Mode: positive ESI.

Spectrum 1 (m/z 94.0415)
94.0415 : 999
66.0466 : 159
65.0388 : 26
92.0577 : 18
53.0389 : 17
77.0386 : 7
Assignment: Losses from the precursor: CO to 66.0466. By mass alone: 65.0388 C5H5+, 53.0389 C4H5+. No formula scored well. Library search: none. RT 12.5 min.

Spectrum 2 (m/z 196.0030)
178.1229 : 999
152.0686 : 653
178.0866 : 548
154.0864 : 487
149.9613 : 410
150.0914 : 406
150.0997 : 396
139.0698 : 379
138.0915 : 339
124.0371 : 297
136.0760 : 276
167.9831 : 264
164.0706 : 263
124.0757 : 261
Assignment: Reads as iron adduct ion (FeC4H12O5+). This scan alone may not settle the call. RT 12.5 min.

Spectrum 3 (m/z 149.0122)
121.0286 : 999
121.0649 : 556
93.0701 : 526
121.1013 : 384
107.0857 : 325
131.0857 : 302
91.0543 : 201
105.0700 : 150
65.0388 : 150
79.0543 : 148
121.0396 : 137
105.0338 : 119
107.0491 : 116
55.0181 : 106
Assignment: By mass alone: 55.0181 C3H3O+. No formula scored well. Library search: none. RT 12.5 min.

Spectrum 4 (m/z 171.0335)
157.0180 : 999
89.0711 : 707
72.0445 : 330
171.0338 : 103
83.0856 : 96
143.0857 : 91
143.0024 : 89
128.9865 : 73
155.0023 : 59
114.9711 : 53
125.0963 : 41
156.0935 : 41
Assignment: Reads as calcium adduct ion (CaC7H10NNa+). RT 12.5 min.

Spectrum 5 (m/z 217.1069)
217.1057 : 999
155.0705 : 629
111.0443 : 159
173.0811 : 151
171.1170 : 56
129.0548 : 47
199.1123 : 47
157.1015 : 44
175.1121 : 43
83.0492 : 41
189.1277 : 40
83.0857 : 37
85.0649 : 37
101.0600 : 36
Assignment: By mass alone: 155.0705 C8H11O3+, 129.0548 C6H9O3+, 111.0443 C6H7O2+, 101.0600 C5H9O2+, 85.0649 C5H9O+, 83.0857 C6H11+, 83.0492 C5H7O+. Formula candidates: C10H17O5+ 0.85. If right, neutral C10H16O5, [M+H]+. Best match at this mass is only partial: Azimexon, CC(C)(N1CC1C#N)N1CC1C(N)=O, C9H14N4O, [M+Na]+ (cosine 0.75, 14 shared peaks). RT 12.5 min.

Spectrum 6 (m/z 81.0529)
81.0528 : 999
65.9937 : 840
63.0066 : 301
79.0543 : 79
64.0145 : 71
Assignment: Ion formula probably C5H6N+. The selected precursor is its M+1 isotope peak. RT 12.5 min.

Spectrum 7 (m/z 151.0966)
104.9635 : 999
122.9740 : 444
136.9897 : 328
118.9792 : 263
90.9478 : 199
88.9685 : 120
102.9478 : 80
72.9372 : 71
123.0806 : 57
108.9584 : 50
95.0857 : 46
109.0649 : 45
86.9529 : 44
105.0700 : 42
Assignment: Likely formula C6H14O4 ([M+H]+, ion C6H15O4+). Some main peaks are unassigned, so the spectrum may be mixed. RT 12.6 min.

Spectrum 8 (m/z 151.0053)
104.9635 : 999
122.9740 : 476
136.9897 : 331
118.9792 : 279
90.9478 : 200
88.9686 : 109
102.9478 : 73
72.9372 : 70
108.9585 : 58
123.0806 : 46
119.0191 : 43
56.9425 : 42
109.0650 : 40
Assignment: Reads as inorganic or metal-containing ion. RT 12.6 min.

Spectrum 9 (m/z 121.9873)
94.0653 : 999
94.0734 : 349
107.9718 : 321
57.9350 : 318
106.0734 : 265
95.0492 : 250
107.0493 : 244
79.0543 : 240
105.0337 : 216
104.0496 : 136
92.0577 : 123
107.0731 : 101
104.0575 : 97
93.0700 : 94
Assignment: No formula scored well. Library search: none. RT 12.6 min.

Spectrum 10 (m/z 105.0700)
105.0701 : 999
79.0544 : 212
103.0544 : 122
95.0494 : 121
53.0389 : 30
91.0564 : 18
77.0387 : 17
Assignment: Ion formula C8H9+; adduct and structure open. RT 12.6 min.

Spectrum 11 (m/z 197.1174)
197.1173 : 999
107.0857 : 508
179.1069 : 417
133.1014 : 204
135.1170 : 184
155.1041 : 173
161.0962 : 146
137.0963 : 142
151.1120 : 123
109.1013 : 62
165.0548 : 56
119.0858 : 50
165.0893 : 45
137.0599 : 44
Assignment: Losses from the precursor: H2O to 179.1069, 2 H2O to 161.0962, C2H4O2 to 137.0963, CH2O2 + H2O to 133.1014. Peaks explained: 179.1069 C11H15O2+, 161.0962 C11H13O+, 137.0963 C9H13O+, 135.1170 C10H15+, 133.1014 C10H13+, 107.0857 C8H11+. [M+H]+ of C11H16O3, probably Loliolide, CC1(C)CC(O)CC2(C)OC(=O)C=C12. RT 12.7 min.
Ranked candidates for C11H16O3 [M+H]+: Loliolide, CC1(C)CC(O)CC2(C)OC(=O)C=C12 82%; not listed 18%

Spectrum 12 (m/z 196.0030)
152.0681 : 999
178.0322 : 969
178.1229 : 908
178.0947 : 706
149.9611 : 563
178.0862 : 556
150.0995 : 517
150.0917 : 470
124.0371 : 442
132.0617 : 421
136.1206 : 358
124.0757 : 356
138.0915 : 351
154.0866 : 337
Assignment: Reads as iron adduct ion (FeC4H12O5+). This scan alone may not settle the call. RT 12.7 min.

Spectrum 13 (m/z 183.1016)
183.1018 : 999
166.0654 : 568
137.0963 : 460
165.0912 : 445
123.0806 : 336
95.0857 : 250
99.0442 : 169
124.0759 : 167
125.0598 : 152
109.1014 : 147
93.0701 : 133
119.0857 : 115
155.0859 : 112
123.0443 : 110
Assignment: Losses from the precursor: H2O to 165.0912, CH2O2 to 137.0963, C2H4O2 to 123.0806, C2H2O3 to 109.1014. By mass alone: 137.0963 C9H13O+, 124.0759 C7H10NO+, 123.0806 C8H11O+, 119.0857 C9H11+, 109.1014 C8H13+, 99.0442 C5H7O2+, 95.0857 C7H11+, 93.0701 C7H9+. No formula scored well. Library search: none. RT 12.7 min.

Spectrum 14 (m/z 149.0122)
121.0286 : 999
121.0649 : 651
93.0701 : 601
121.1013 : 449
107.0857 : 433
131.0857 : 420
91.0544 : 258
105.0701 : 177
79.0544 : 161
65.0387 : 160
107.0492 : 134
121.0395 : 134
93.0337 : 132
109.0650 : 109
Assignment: No formula scored well. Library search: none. RT 12.7 min.

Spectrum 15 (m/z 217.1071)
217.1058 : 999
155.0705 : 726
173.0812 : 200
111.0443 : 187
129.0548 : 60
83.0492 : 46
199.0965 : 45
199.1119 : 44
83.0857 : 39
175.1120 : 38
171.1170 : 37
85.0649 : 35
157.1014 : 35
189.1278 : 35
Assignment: By mass alone: 155.0705 C8H11O3+, 129.0548 C6H9O3+, 111.0443 C6H7O2+, 83.0857 C6H11+, 83.0492 C5H7O+. Formula candidates: C10H17O5+ 0.85; C9H14N4NaO+ 0.15. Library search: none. RT 12.7 min.

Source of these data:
Instrument: Q Exactive HF
Run details: material: river surface water; setting: river, Luxembourg monitoring; extract: solid-phase extraction (HLB disk), acetonitrile/water 10:90; method: LC-HRMS Q Exactive HF, positive mode
Title: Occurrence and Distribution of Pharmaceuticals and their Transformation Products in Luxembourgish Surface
